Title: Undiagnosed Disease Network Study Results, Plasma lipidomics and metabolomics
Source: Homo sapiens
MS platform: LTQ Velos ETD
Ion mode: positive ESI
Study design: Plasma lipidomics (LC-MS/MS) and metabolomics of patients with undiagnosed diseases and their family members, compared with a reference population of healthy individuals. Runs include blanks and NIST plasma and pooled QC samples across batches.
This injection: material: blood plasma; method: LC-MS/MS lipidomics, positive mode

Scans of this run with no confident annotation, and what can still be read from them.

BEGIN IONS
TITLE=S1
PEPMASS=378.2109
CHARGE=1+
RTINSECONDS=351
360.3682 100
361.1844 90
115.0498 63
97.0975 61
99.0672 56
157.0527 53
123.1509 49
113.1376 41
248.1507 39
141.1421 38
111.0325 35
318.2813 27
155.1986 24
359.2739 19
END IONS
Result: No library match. Formula: undetermined. Neutral losses: NH3 to 361.1844. By mass alone: 115.0498 C4H7N2O2+.

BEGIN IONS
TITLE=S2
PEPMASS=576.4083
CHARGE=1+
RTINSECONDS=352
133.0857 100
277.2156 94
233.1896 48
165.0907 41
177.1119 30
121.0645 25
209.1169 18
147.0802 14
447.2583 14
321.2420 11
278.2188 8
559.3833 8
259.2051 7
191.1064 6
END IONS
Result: [M+NH4]+ of C30H54O9; best candidate, uncertain: Anapoe-X-114, CC(C)(C)CC(C)(C)c1ccc(OCCOCCOCCOCCOCCOCCOCCOCCO)cc1.
Peak formulas, by exact mass: 559.3833 C30H55O9+; 447.2583 C22H39O9+; 277.2156 C18H29O2+; 259.2051 C18H27O+; 233.1896 C16H25O+; 209.1169 C12H17O3+; 191.1064 C12H15O2+; 177.1119 C8H17O4+; 165.0907 C10H13O2+; 147.0802 C10H11O+; 133.0857 C6H13O3+; 121.0645 C8H9O+
Candidates for C30H54O9 [M+NH4]+, with the chance of each: Anapoe-X-114, CC(C)(C)CC(C)(C)c1ccc(OCCOCCOCCOCCOCCOCCOCCOCCO)cc1: 0.61; not listed: 0.39

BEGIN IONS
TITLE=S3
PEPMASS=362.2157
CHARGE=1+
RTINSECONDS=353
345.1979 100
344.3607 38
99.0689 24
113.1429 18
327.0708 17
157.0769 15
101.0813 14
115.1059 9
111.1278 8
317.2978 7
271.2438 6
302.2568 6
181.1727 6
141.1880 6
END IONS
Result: The ion is C17H32NO7+. A better scan would help confirm this. Some main peaks are unassigned, so the spectrum may be mixed.

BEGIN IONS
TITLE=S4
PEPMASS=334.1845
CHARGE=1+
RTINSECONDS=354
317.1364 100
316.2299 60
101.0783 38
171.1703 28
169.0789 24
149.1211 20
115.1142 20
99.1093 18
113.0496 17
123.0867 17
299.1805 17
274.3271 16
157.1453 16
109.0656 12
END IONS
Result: The ion is C15H28NO7+. A better scan would help confirm this. Some main peaks are unassigned, so the spectrum may be mixed.

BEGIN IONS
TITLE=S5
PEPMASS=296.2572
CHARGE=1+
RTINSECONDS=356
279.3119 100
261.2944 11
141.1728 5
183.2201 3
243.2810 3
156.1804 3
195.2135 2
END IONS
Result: Best ion formula, uncertain: C18H34NO2+. Some main peaks are unassigned, so the spectrum may be mixed.

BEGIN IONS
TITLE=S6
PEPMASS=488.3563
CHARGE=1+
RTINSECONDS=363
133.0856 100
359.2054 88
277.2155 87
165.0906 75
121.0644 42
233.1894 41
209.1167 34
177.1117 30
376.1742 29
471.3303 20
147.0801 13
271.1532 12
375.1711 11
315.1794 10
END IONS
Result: Likely CC(C)(C)CC(C)(C)c1ccc(OCCOCCOCCOCCOCCOCCO)cc1 (C26H46O7, [M+NH4]+).
Peak formulas, by exact mass: 471.3303 C26H47O7+; 359.2054 C18H31O7+ (*c1ccc(OCCOCCOCCOCCOCCOCCO)cc1); 315.1794 C16H27O6+; 271.1532 C14H23O5+; 233.1894 C16H25O+ (*CCOc1ccc(C(C)(C)CC(C)(C)C)cc1); 209.1167 C12H17O3+; 165.0906 C10H13O2+; 147.0801 C10H11O+; 121.0644 C8H9O+
Candidates for C26H46O7 [M+NH4]+, with the chance of each: CC(C)(C)CC(C)(C)c1ccc(OCCOCCOCCOCCOCCOCCO)cc1: 0.73; not listed: 0.27

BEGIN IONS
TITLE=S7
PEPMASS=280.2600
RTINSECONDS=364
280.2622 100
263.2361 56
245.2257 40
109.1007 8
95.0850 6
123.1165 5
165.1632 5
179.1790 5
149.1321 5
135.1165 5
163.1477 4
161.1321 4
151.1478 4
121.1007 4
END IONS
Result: Best ion formula, uncertain: C18H34NO+.
Peak formulas, by exact mass: 280.2622 C18H34NO+ precursor; 263.2361 C18H31O+; 245.2257 C18H29+; 179.1790 C13H23+; 165.1632 C12H21+; 163.1477 C12H19+; 151.1478 C11H19+; 149.1321 C11H17+; 135.1165 C10H15+; 123.1165 C9H15+; 121.1007 C9H13+; 109.1007 C8H13+; 95.0850 C7H11+

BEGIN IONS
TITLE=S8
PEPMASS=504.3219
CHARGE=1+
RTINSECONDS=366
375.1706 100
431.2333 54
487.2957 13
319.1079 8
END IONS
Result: Best ion formula, uncertain: C29H47NO4P+.
Peak formulas, by exact mass: 487.2957 C29H44O4P+; 431.2333 C25H36O4P+; 375.1706 C21H28O4P+; 319.1079 C17H20O4P+
Candidates for C29H43O4P [M+NH4]+, with the chance of each: CC(C)(C)c1cc2c(c(C(C)(C)C)c1)OP(=O)(O)Oc1c(cc(C(C)(C)C)cc1C(C)(C)C)C2: 0.47; not listed: 0.53

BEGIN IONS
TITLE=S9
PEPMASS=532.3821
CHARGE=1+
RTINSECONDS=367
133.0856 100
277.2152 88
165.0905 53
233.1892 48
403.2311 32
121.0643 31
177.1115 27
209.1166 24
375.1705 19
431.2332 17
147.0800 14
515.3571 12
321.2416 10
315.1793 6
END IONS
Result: Likely CC(C)(C)CC(C)(C)c1ccc(OCCOCCOCCOCCOCCOCCOCCO)cc1 (C28H50O8, [M+NH4]+). Likely class: Benzene and substituted derivatives.
Peak formulas, by exact mass: 515.3571 C28H51O8+; 403.2311 C20H35O8+ (*c1ccc(OCCOCCOCCOCCOCCOCCOCCO)cc1); 315.1793 C16H27O6+; 277.2152 C18H29O2+ (*CCOCCOc1ccc(C(C)(C)CC(C)(C)C)cc1); 233.1892 C16H25O+ (*CCOc1ccc(C(C)(C)CC(C)(C)C)cc1); 209.1166 C12H17O3+; 165.0905 C10H13O2+; 147.0800 C10H11O+; 121.0643 C8H9O+
Candidates for C28H50O8 [M+NH4]+, with the chance of each: CC(C)(C)CC(C)(C)c1ccc(OCCOCCOCCOCCOCCOCCOCCO)cc1: 0.73; not listed: 0.27

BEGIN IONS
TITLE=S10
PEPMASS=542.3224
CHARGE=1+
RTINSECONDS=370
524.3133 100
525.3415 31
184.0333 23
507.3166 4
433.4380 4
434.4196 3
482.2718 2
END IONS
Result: Best ion formula, uncertain: C28H49NO7P+.
Peak formulas, by exact mass: 524.3133 C28H47NO6P+

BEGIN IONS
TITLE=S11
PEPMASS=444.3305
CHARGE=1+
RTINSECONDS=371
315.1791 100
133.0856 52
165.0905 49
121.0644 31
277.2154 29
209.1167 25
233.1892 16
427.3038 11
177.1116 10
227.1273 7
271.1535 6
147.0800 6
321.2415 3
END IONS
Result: Likely CC(C)(C)CC(C)(C)c1ccc(OCCOCCOCCOCCOCCO)cc1 (C24H42O6, [M+NH4]+).
Peak formulas, by exact mass: 427.3038 C24H43O6+; 315.1791 C16H27O6+ (*c1ccc(OCCOCCOCCOCCOCCO)cc1); 271.1535 C14H23O5+; 233.1892 C16H25O+ (*CCOc1ccc(C(C)(C)CC(C)(C)C)cc1); 227.1273 C12H19O4+; 209.1167 C12H17O3+; 165.0905 C10H13O2+; 147.0800 C10H11O+; 121.0644 C8H9O+
Candidates for C24H42O6 [M+NH4]+, with the chance of each: CC(C)(C)CC(C)(C)c1ccc(OCCOCCOCCOCCOCCO)cc1: 0.71; CCCCCC(C)(C)c1ccc(OCCOCCOCCOCCOCCO)cc1: 0.04; not listed: 0.25

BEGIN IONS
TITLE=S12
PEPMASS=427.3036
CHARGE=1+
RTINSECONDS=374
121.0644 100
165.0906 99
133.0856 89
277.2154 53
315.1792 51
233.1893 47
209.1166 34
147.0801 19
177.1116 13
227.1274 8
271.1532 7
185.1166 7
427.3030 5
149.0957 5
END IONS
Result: [M+H]+ of C24H42O6; best candidate, uncertain: CC(C)(C)CC(C)(C)c1ccc(OCCOCCOCCOCCOCCO)cc1.
Peak formulas, by exact mass: 427.3030 C24H43O6+ precursor; 315.1792 C16H27O6+; 277.2154 C18H29O2+; 271.1532 C14H23O5+; 233.1893 C16H25O+; 227.1274 C12H19O4+; 209.1166 C12H17O3+; 185.1166 C10H17O3+; 165.0906 C10H13O2+; 149.0957 C10H13O+; 147.0801 C10H11O+; 121.0644 C8H9O+
Candidates for C24H42O6 [M+H]+, with the chance of each: CC(C)(C)CC(C)(C)c1ccc(OCCOCCOCCOCCOCCO)cc1: 0.69; CCCCCC(C)(C)c1ccc(OCCOCCOCCOCCOCCO)cc1: 0.04; not listed: 0.27

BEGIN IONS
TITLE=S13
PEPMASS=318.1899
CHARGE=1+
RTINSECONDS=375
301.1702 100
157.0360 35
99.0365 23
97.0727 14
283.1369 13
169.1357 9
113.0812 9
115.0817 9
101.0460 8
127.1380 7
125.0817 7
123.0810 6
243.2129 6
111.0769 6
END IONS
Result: Best ion formula, uncertain: C15H28NO6+. A better scan would help confirm this. Some main peaks are unassigned, so the spectrum may be mixed.

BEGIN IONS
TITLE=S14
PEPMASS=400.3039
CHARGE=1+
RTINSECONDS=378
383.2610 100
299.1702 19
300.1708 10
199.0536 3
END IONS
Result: The ion is C22H42NO5+. A better scan would help confirm this. Some main peaks are unassigned, so the spectrum may be mixed.

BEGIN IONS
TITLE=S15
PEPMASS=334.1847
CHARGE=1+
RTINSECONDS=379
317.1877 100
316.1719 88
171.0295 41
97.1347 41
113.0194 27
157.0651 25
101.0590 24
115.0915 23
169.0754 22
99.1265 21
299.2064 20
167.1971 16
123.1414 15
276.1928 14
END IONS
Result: The ion is C15H28NO7+. A better scan would help confirm this.

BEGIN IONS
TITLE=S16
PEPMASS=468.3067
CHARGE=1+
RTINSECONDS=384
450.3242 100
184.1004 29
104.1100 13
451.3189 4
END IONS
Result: The ion is C22H47NO7P+. A better scan would help confirm this. Some main peaks are unassigned, so the spectrum may be mixed.

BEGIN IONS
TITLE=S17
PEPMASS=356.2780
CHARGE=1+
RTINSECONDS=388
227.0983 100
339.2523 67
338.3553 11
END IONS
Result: Best ion formula, uncertain: C20H38NO4+. Some main peaks are unassigned, so the spectrum may be mixed.

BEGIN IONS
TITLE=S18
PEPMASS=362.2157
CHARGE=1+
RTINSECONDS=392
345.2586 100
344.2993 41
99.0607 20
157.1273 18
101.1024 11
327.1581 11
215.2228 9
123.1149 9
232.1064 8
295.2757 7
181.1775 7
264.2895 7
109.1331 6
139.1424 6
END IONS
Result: The ion is C17H32NO7+. A better scan would help confirm this.

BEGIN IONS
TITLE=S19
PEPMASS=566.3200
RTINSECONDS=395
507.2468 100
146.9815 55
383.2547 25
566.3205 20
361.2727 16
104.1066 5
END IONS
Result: Likely the lipid LPC 20:4 (C28H50NO7P, [M+Na]+).
Peak formulas, by exact mass: 566.3205 C28H50NNaO7P+ precursor; 507.2468 C25H41NaO7P+; 361.2727 C23H37O3+; 146.9815 C2H5NaO4P+; 104.1066 C5H14NO+

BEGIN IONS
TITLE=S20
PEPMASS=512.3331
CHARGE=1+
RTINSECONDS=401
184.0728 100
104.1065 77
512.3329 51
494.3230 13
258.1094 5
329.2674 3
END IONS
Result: Tentatively the lipid LPC 16:0;O (C24H50NO8P, [M+H]+).
Peak formulas, by exact mass: 512.3329 C24H51NO8P+ precursor; 494.3230 C24H49NO7P+; 258.1094 C8H21NO6P+; 184.0728 C5H15NO4P+; 104.1065 C5H14NO+

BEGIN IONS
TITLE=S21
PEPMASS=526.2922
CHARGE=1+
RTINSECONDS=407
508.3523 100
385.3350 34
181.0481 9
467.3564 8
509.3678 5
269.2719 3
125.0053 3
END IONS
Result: Best ion formula, uncertain: C27H45NO7P+. A better scan would help confirm this.

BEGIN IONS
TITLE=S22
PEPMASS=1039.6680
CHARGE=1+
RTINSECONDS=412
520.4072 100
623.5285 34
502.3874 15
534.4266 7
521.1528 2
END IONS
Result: Best ion formula, uncertain: C52H101N2O14P2+. A better scan would help confirm this. Some main peaks are unassigned, so the spectrum may be mixed.

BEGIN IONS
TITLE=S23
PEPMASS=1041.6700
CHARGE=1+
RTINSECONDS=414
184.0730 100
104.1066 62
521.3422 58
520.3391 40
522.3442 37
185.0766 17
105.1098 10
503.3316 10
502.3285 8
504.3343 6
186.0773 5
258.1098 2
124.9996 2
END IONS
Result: Best ion formula, uncertain: C52H101N2O14P2+. The selected precursor is its M+2 isotope peak.

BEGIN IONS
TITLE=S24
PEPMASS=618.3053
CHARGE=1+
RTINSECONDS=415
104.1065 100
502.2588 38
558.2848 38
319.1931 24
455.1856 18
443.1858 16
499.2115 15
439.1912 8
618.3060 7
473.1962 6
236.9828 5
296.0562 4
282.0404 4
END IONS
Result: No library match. Formula: undetermined. Neutral losses: C2H4O2 to 558.2848. By mass alone: 104.1065 C5H14NO+. Often a marker: 104.1065 (choline); isomers are possible.

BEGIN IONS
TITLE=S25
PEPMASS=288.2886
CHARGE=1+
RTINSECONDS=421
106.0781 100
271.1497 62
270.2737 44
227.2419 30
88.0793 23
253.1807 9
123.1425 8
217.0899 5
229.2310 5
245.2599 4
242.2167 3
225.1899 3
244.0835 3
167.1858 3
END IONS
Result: The ion is C17H38NO2+.

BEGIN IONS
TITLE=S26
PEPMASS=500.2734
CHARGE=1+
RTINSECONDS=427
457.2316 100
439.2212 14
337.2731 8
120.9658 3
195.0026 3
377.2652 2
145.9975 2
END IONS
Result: Tentatively the lipid LPE 18:2 (C23H44NO7P, [M+Na]+).
Peak formulas, by exact mass: 457.2316 C21H39NaO7P+; 439.2212 C21H37NaO6P+; 337.2731 C21H37O3+

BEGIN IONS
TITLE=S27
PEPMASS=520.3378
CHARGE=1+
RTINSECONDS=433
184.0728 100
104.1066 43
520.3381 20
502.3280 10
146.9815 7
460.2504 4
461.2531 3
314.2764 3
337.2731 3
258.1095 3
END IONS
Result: C26H51NO7P+; most likely C26H50NO7P as [M+H]+. No structure assigned.
Peak formulas, by exact mass: 520.3381 C26H51NO7P+ precursor; 502.3280 C26H49NO6P+; 184.0728 C5H15NO4P+; 104.1066 C5H14NO+

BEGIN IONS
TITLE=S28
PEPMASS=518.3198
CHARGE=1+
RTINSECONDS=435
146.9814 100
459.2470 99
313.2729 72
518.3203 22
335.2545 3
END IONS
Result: Tentatively the lipid LPC 16:0 (C24H50NO7P, [M+Na]+).
Peak formulas, by exact mass: 518.3203 C24H50NNaO7P+ precursor; 459.2470 C21H41NaO7P+; 313.2729 C19H37O3+; 146.9814 C2H5NaO4P+

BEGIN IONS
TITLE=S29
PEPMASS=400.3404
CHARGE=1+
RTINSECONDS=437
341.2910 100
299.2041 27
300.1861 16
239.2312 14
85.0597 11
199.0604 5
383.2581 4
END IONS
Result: The ion is C23H46NO4+. A better scan would help confirm this.
